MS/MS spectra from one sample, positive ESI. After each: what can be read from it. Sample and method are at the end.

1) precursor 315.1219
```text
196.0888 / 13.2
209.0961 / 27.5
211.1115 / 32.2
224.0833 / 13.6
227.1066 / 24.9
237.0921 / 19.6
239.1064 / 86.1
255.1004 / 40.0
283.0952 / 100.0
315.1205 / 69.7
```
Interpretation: Mass differences fit CH4O to 283.0952, C2H4O2 to 255.1004. Observed at 153 s.

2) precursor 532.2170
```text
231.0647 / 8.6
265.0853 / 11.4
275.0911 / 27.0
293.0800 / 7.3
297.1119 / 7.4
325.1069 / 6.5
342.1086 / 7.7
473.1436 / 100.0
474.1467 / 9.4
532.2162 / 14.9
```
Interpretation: Formula candidates: C27H34NO10+ 0.84. If C27H34NO10+: main product ions: 473.1436 C24H25O10+, 325.1069 C19H17O5+, 297.1119 C18H17O4+, 293.0800 C18H13O4+, 275.0911 C15H15O5+, 265.0853 C17H13O3+, 231.0647 C13H11O4+. Mass differences fit C3H9N to 473.1436. Observed at 155 s.

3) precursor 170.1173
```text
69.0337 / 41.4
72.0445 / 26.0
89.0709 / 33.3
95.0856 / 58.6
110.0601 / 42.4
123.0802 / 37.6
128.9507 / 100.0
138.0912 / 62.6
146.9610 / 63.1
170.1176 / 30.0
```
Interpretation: Tentative composition C9H16NO2+. (p = 0.83). Observed at 157 s.
Peak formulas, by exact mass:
  69.0337 = C4H5O+ loss of C5H11NO
  72.0445 = C3H6NO+ loss of C6H10O
  95.0856 = C7H11+ loss of C2H5NO2
  110.0601 = C6H8NO+ loss of C3H8O
  123.0802 = C8H11O+ loss of CH5NO
  138.0912 = C8H12NO+ loss of CH4O
  170.1176 = C9H16NO2+ precursor

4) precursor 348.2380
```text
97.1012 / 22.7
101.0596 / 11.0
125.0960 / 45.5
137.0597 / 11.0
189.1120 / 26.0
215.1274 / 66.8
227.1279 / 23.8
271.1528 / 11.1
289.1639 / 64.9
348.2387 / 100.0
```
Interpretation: Tentative composition C17H34NO6+. This ion alone may not settle the call. (p = 0.52). Observed at 159 s.
Peak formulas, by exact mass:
  97.1012 = C7H13+
  101.0596 = C5H9O2+
  125.0960 = C8H13O+
  137.0597 = C8H9O2+
  189.1120 = C9H17O4+ loss of C8H17NO2
  215.1274 = C11H19O4+ loss of C6H15NO2
  289.1639 = C14H25O6+ loss of C3H9N
  348.2387 = C17H34NO6+ precursor

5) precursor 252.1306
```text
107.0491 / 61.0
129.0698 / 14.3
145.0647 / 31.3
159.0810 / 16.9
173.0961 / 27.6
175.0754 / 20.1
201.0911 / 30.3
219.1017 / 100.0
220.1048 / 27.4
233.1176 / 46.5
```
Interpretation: No annotation. Observed at 169 s.

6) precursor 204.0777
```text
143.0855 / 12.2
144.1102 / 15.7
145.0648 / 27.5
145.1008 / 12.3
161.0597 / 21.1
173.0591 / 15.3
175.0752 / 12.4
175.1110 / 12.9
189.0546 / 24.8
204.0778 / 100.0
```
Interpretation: Formula candidates: C8H15NO3P+ 0.12. Small ions: 143.0855 C11H11+. Observed at 169 s.

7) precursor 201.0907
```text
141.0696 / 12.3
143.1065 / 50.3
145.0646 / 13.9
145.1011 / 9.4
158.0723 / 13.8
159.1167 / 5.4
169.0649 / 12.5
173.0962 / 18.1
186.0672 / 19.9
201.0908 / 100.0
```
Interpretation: The ion is C13H13O2+. (p = 0.99). Observed at 170 s.
Peak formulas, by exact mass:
  141.0696 = C11H9+ loss of C2H4O2
  145.0646 = C10H9O+ loss of C3H4O
  145.1011 = C11H13+ loss of C2O2
  158.0723 = C11H10O+•
  169.0649 = C12H9O+ loss of CH4O
  173.0962 = C12H13O+ loss of CO
  186.0672 = C12H10O2+•
  201.0908 = C13H13O2+ precursor

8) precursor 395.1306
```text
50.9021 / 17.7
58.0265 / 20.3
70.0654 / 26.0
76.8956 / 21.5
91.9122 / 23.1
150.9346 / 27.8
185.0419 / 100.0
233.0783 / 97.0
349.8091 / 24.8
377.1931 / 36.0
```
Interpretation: Mass differences fit C6H10O5 to 233.0783. Small ions: 70.0654 C4H8N+. Observed at 170 s.

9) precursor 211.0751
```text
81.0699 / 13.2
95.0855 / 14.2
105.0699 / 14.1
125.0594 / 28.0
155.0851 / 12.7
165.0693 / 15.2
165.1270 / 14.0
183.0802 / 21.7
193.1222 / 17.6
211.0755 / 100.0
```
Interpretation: Tentative composition C14H11O2+. Observed at 175 s.

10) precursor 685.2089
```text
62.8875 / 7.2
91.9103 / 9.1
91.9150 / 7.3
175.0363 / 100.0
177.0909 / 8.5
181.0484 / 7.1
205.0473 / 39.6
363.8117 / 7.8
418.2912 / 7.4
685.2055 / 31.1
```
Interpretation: Likely formula C32H38O15 ([M+Na]+, ion C32H38NaO15+). This scan alone may not settle the call. (p = 0.72). Observed at 182 s.
Peak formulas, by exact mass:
  175.0363 = C8H8NaO3+
  177.0909 = C11H13O2+
  181.0484 = C9H9O4+
  205.0473 = C9H10NaO4+
  685.2055 = C32H38NaO15+ precursor

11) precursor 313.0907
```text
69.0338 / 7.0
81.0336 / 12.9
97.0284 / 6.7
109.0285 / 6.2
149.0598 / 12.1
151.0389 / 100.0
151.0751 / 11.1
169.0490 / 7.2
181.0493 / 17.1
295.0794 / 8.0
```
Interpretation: The ion is C14H17O8+. This scan alone may not settle the call. (p = 0.93). Observed at 182 s.
Peak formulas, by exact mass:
  69.0338 = C4H5O+
  81.0336 = C5H5O+
  97.0284 = C5H5O2+
  109.0285 = C6H5O2+
  149.0598 = C9H9O2+ loss of C5H8O6
  151.0389 = C8H7O3+ loss of C6H10O5
  151.0751 = C9H11O2+ loss of C5H6O6
  169.0490 = C8H9O4+ loss of C6H8O4
  181.0493 = C9H9O4+ loss of C5H8O4

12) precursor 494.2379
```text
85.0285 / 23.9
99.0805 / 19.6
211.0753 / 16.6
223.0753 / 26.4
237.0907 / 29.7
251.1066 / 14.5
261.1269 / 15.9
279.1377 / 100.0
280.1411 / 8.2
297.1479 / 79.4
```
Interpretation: Likely formula C25H32O9 ([M+NH4]+, ion C25H36NO9+). (p = 0.98). Observed at 183 s.
Peak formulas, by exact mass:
  85.0285 = C4H5O2+
  99.0805 = C6H11O+
  211.0753 = C14H11O2+
  223.0753 = C15H11O2+
  237.0907 = C16H13O2+
  251.1066 = C17H15O2+
  261.1269 = C19H17O+
  297.1479 = C19H21O3+ loss of C6H15NO6

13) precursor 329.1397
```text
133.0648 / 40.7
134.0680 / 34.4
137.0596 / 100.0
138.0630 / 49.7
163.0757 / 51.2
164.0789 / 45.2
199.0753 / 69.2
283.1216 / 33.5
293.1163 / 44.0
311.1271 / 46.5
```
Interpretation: Unassigned. Observed at 185 s.

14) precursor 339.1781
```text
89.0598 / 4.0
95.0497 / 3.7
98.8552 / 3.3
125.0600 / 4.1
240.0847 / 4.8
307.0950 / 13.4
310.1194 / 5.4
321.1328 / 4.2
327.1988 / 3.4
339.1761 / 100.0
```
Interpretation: Small ions: 125.0600 C7H9O2+, 89.0598 C4H9O2+. Observed at 188 s.

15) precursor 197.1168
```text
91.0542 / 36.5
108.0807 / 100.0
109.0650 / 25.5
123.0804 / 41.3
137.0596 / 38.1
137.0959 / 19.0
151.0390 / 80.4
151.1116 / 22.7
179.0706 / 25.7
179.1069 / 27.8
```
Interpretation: The ion is C11H17O3+. (p = 0.99). Observed at 190 s.
Peak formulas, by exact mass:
  91.0542 = C7H7+ loss of C4H10O3
  109.0650 = C7H9O+ loss of C4H8O2
  123.0804 = C8H11O+ loss of C3H6O2
  137.0596 = C8H9O2+ loss of C3H8O
  137.0959 = C9H13O+ loss of C2H4O2
  151.1116 = C10H15O+ loss of CH2O2
  179.1069 = C11H15O2+ loss of H2O

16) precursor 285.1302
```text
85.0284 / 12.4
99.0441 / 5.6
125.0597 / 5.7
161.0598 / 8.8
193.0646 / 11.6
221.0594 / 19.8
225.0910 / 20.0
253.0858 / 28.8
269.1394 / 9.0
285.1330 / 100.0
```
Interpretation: Small ions: 99.0441 C5H7O2+, 85.0284 C4H5O2+. Observed at 191 s.

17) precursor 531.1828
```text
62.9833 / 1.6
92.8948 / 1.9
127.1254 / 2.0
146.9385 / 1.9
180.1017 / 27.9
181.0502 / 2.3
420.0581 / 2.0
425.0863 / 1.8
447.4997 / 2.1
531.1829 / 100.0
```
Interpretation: Tentative composition C25H32NaO11+. This scan alone may not settle the call. Observed at 205 s.

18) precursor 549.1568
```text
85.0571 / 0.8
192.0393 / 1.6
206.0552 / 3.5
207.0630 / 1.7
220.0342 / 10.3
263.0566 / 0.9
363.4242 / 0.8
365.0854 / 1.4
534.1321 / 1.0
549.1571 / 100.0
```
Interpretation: Tentative composition C24H30NaO13+. (p = 0.85). Observed at 206 s.
Peak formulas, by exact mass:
  192.0393 = C8H9NaO4+•
  206.0552 = C9H11NaO4+•
  207.0630 = C9H12NaO4+
  220.0342 = C9H9NaO5+•
  365.0854 = C17H17O9+ loss of C7H13NaO4
  549.1571 = C24H30NaO13+ precursor
Structure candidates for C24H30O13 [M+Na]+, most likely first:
  COc1cc(C(=O)OCC2OC(Oc3cc(OC)c(OC)c(OC)c3)C(O)C(O)C2O)cc(OC)c1O (0.14)
  COc1cc(OC)c(OC2OC(COC(=O)c3cc(OC)c(O)c(OC)c3)C(O)C(O)C2O)c(OC)c1 (in silico) (0.06)
  COc1cc(C(=O)OCC2CC(O)C(O)C(Oc3cc(OC)c(OC)c(OC)c3)O2)c(O)c(OC)c1O (in silico) (0.03)
  not listed (0.77)

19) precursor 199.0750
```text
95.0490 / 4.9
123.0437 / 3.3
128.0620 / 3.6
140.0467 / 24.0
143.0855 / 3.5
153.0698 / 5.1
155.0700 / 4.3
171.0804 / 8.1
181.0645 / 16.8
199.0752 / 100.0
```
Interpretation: Tentative composition C13H11O2+. The call may need more than this one scan. (p = 0.84). Observed at 208 s.
Peak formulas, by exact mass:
  95.0490 = C6H7O+ loss of C7H4O
  123.0437 = C7H7O2+ loss of C6H4
  128.0620 = C10H8+•
  143.0855 = C11H11+ loss of C2O2
  153.0698 = C12H9+ loss of CH2O2
  171.0804 = C12H11O+ loss of CO
  181.0645 = C13H9O+ loss of H2O
  199.0752 = C13H11O2+ precursor

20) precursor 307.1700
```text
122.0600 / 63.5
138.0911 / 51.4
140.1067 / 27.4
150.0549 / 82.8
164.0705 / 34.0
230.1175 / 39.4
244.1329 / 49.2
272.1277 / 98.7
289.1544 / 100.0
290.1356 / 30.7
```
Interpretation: Small ions: 140.1067 C8H14NO+. Observed at 210 s.

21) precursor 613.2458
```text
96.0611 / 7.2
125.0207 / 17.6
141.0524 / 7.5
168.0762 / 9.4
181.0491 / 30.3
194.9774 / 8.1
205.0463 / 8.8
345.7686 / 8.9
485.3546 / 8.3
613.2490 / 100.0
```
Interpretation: Formula candidates: C27H42NaO14+ 0.75. If right, neutral C27H42O14, [M+Na]+. If C27H42NaO14+: main product ions: 205.0463 C9H10NaO4+, 194.9774 C4H3O9+, 181.0491 C9H9O4+, 141.0524 C5H10NaO3+, 125.0207 C4H6NaO3+. Observed at 211 s.

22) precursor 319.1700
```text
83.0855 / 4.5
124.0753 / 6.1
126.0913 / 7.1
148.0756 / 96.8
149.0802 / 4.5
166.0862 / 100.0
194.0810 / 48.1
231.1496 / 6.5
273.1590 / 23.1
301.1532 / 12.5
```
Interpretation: Small ions: 126.0913 C7H12NO+, 124.0753 C7H10NO+. Observed at 211 s.

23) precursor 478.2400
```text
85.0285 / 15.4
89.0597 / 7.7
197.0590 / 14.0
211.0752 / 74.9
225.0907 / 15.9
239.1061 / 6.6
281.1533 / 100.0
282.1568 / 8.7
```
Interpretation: Small ions: 89.0597 C4H9O2+, 85.0285 C4H5O2+. Observed at 215 s.

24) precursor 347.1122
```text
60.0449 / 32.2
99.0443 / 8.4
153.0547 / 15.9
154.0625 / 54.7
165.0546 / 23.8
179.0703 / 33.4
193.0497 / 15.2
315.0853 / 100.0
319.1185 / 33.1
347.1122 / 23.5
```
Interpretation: Likely formula C18H18O7 ([M+H]+, ion C18H19O7+). (p = 0.88). Observed at 216 s.
Peak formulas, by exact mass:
  99.0443 = C5H7O2+
  153.0547 = C8H9O3+ loss of C10H10O4
  154.0625 = C8H10O3+•
  165.0546 = C9H9O3+ loss of C9H10O4
  179.0703 = C10H11O3+ loss of C8H8O4
  193.0497 = C10H9O4+ loss of C8H10O3
  315.0853 = C17H15O6+ loss of CH4O
  319.1185 = C17H19O6+ loss of CO
  347.1122 = C18H19O7+ precursor

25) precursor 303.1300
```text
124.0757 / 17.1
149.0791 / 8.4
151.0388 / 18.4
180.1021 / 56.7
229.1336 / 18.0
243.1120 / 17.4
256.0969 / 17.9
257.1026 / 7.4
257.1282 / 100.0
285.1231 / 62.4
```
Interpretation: Small ions: 124.0757 C7H10NO+. Observed at 216 s.

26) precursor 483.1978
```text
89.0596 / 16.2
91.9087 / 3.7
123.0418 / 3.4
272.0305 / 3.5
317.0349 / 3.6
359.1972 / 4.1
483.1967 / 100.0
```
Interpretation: Formula candidates: C25H32NaO8+ 0.37. Small ions: 89.0596 C4H9O2+. Observed at 216 s.

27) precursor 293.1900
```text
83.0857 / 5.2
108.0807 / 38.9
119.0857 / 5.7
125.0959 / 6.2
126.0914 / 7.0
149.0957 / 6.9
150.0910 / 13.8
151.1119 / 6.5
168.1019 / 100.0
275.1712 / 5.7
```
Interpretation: Small ions: 149.0957 C10H13O+, 119.0857 C9H11+, 83.0857 C6H11+. Observed at 220 s.

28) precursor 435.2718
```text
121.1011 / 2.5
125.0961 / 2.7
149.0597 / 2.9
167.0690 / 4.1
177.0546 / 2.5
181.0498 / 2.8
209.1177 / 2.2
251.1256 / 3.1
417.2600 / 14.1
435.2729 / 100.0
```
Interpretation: Formula candidates: C23H40NaO6+ 0.12. Small ions: 125.0961 C8H13O+, 121.1011 C9H13+. Observed at 222 s.

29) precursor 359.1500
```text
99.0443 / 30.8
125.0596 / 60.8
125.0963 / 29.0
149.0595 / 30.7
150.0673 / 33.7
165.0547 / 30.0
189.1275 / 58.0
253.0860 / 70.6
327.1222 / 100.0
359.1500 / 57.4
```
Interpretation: Small ions: 125.0963 C8H13O+, 125.0596 C7H9O2+, 99.0443 C5H7O2+. Observed at 228 s.

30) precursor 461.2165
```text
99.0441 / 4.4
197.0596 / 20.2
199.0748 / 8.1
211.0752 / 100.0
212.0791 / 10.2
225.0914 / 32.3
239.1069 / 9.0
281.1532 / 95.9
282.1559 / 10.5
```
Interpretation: Likely formula C25H32O8 ([M+H]+, ion C25H33O8+). (p = 0.87). Observed at 230 s.
Peak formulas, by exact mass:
  99.0441 = C5H7O2+
  197.0596 = C13H9O2+
  199.0748 = C13H11O2+
  211.0752 = C14H11O2+
  225.0914 = C15H13O2+
  239.1069 = C16H15O2+
  281.1532 = C19H21O2+ loss of C6H12O6
Structure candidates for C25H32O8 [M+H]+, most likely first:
  OCC1OC(OC2CCCCc3ccc(O)c(c3)-c3cc(ccc3O)CC2)C(O)C(O)C1O (0.24)
  not listed (0.76)

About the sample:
Sample origin: Homo sapiens
Acquired on: Q Exactive
Method: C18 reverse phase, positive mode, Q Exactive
Time: visit 2
Material: stool
Extract: ethanol-water (9:1)
Treatment: sleep restriction/sleep loss
Title: ONR Primary - Stool
Tags: metabolomics, GNPS, Humans, Sleep
